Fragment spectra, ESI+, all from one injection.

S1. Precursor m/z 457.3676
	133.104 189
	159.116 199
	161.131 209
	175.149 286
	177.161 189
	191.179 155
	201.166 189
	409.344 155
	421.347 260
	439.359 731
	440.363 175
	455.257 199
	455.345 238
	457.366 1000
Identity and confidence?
Neutral losses: H2O to 439.359, 2 H2O to 421.347. Peaks explained: 439.359 C30H47O2+, 175.149 C13H19+. The ion is C30H49O3+. Observed at 8.5 min.

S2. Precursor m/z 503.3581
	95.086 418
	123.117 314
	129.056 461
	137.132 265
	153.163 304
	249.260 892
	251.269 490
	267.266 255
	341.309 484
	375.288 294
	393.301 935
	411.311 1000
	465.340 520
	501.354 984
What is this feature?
Main product ions: 465.340 C24H49O8+, 411.311 C24H43O5+, 393.301 C24H41O4+, 95.086 C7H11+. Ion formula probably C27H51O8+. Observed at 8.7 min.

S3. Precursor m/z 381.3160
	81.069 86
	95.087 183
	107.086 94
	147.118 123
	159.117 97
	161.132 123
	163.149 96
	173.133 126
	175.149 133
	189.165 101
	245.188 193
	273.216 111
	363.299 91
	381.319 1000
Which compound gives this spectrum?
Fragments with one fitting formula: 161.132 C12H17+, 159.117 C12H15+, 107.086 C8H11+, 81.069 C6H9+. Observed at 8.5 min.

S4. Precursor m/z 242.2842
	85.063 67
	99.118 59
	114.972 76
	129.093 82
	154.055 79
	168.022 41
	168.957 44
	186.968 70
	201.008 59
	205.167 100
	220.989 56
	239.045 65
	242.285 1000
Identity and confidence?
Ion formula probably C16H36N+. Observed at 8.9 min.

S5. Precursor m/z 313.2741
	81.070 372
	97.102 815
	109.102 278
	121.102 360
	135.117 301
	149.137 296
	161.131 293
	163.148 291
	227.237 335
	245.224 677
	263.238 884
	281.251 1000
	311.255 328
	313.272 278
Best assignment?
Fragments: 263.238 C18H31O+, 121.102 C9H13+, 97.102 C7H13+, 81.070 C6H9+. The ion is C19H37O3+. Observed at 8.8 min.

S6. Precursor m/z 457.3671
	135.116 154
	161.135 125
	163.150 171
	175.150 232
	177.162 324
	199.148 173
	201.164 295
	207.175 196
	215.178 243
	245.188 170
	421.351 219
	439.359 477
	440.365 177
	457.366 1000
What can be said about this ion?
Peaks explained: 439.359 C30H47O2+, 207.175 C14H23O+, 201.164 C15H21+, 199.148 C15H19+. The ion is C30H49O3+. Observed at 8.5 min.

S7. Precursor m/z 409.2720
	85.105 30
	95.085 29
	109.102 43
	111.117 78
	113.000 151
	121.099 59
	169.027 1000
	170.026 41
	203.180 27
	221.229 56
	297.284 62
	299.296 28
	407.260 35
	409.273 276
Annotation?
Peaks explained: 169.027 C4H10O5P+, 113.000 CH6O4P+. Ion formula probably C20H42O6P+. Observed at 8.7 min.
Chance of each structure for C20H41O6P [M+H]+: 0.16 CCCCCCCCCCCCCCCC1OCC(COP(=O)(O)OC)O1 (in silico); 0.84 none of these

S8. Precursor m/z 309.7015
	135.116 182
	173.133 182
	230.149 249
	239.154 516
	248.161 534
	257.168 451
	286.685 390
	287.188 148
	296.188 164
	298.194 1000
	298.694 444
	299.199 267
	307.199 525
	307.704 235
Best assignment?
Unassigned. Observed at 8.5 min.

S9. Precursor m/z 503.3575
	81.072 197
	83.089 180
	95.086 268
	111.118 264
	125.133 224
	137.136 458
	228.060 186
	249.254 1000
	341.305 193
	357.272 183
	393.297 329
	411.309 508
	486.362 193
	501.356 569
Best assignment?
Neutral losses: C6H10O5 to 341.305. Ion formula probably C27H51O8+. This scan alone may not settle the call. Much of the strong signal is not assigned to this ion. Observed at 8.7 min.

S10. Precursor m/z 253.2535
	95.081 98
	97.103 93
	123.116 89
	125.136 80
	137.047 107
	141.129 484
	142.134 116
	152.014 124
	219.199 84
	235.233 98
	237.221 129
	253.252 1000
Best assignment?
Ion formula probably C17H33O+. Possibly formed in the source. Observed at 8.5 min.

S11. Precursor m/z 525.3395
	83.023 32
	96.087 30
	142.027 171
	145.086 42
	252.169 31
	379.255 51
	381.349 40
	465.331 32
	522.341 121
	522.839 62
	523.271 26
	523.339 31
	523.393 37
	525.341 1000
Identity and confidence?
Ion formula probably C27H50NaO8+. Another ion of the same compound would help confirm this. Observed at 8.7 min.

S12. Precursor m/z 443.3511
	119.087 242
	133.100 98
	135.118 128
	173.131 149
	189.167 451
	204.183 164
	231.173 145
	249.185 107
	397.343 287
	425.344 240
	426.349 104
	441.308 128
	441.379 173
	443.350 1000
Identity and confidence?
Assigned ions: 249.185 C16H25O2+, 135.118 C10H15+, 119.087 C9H11+. Ion formula probably C29H47O3+. Observed at 8.9 min.

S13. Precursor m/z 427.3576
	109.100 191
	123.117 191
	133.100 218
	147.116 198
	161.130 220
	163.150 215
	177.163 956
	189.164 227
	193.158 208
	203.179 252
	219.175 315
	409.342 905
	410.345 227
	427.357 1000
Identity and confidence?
The ion is C29H47O2+. This scan alone may not settle the call. Observed at 8.6 min.

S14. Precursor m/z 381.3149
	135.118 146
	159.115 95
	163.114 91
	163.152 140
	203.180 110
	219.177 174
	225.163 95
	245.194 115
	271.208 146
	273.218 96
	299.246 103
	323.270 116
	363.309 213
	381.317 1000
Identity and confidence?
Fragment formulas: 225.163 C17H21+, 203.180 C15H23+. Ion formula probably C27H41O+. Observed at 8.5 min.

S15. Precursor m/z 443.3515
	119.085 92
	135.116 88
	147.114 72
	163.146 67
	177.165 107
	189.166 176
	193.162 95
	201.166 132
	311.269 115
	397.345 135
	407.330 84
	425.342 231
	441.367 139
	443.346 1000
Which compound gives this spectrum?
Neutral losses: H2O to 425.342, 2 H2O to 407.330, CH2O2 to 397.345. Fragments with one fitting formula: 119.085 C9H11+. Observed at 8.9 min.

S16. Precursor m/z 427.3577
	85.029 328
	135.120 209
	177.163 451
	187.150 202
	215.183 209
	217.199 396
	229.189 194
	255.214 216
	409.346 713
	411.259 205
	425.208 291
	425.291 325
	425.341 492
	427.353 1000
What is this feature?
Neutral losses: H2O to 409.346. Tentative formulas, best first: C29H47O2+ 0.83. Under C29H47O2+: fragment formulas: 409.346 C29H45O+, 177.163 C13H21+, 85.029 C4H5O2+. Observed at 8.7 min.

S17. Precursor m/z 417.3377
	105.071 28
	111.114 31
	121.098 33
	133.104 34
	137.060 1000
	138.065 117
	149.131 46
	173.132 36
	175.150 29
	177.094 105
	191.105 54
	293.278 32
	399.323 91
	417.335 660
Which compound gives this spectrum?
Ion C27H45O3+, likely [M+H]+ of C27H44O3; structure open. This scan alone may not settle the call. Observed at 8.6 min.

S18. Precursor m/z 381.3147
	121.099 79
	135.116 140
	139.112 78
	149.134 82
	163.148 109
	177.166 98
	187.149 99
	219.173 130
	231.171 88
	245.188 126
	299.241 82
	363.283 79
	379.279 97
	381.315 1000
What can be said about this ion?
Ion formula probably C27H41O+. This scan alone may not settle the call. Observed at 8.5 min.

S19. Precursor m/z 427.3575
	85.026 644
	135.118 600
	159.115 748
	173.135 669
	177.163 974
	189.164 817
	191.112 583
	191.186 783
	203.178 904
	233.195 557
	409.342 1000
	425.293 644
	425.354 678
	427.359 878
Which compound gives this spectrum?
Peaks explained: 189.164 C14H21+, 135.118 C10H15+. The ion is C29H47O2+. Much of the strong signal is not assigned to this ion. Observed at 8.6 min.

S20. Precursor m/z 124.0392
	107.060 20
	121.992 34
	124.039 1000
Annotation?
The ion is C6H6NO2+. This scan alone may not settle the call. Observed at 8.5 min.

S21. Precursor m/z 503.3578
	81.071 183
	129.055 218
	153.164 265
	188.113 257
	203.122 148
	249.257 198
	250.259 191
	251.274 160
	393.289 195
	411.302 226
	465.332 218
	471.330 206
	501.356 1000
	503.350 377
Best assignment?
Ion formula probably C27H51O8+. This scan alone may not settle the call. Much of the strong signal is not assigned to this ion. Observed at 8.7 min.

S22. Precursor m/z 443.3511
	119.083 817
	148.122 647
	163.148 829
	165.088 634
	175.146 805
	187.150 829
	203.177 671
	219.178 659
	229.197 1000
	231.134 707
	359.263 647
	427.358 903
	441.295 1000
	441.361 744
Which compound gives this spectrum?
Ion formula probably C29H47O3+. Much of the strong signal is not assigned to this ion. Observed at 8.7 min.

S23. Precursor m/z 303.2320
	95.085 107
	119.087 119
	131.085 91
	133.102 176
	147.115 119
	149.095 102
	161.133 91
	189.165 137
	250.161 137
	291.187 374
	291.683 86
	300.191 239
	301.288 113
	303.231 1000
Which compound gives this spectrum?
Fragment formulas: 189.165 C14H21+, 161.133 C12H17+, 133.102 C10H13+, 131.085 C10H11+, 95.085 C7H11+. The ion is C20H31O2+. Observed at 8.9 min.

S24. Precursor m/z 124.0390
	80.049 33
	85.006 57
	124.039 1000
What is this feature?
Neutral losses: CO2 to 80.049. The ion is C6H6NO2+. This scan alone may not settle the call. Observed at 8.6 min.

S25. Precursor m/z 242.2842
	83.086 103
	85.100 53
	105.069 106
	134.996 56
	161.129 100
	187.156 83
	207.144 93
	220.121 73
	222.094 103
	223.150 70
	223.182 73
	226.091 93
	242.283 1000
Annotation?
The ion is C16H36N+. Observed at 8.6 min.

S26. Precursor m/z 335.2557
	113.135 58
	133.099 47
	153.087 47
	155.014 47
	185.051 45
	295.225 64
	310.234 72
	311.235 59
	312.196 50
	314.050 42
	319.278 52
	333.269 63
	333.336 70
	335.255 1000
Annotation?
The ion is C19H36NaO3+. Another ion of the same compound would help confirm this. Observed at 8.8 min.

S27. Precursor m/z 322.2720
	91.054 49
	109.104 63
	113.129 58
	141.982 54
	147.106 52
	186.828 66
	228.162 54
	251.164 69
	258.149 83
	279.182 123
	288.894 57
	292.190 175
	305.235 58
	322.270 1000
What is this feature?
Fragments with one fitting formula: 91.054 C7H7+. Possible markers: 91.054 (benzyl or tropylium). Observed at 8.6 min.

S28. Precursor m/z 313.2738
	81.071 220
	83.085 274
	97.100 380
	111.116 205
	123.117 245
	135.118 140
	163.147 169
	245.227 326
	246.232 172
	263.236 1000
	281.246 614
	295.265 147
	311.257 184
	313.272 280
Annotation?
The ion is C19H37O3+. This scan alone may not settle the call. Observed at 8.8 min.

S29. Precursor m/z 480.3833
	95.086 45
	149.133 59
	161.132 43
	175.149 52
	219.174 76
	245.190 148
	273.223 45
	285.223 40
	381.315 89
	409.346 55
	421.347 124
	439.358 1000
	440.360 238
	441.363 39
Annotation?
Ion formula probably C32H50NO2+. Another ion of the same compound would help confirm this. Observed at 8.5 min.

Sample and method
Source: Mus musculus
Mass spectrometer: maXis
Study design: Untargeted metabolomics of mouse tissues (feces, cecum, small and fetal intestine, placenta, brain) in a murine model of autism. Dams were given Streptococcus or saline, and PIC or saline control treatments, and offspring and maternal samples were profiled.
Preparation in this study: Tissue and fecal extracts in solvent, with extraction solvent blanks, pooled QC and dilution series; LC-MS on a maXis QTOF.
Sample: treatment: Streptococcus with saline; material: cecum
Project: CalTech murine model autism study
Tags: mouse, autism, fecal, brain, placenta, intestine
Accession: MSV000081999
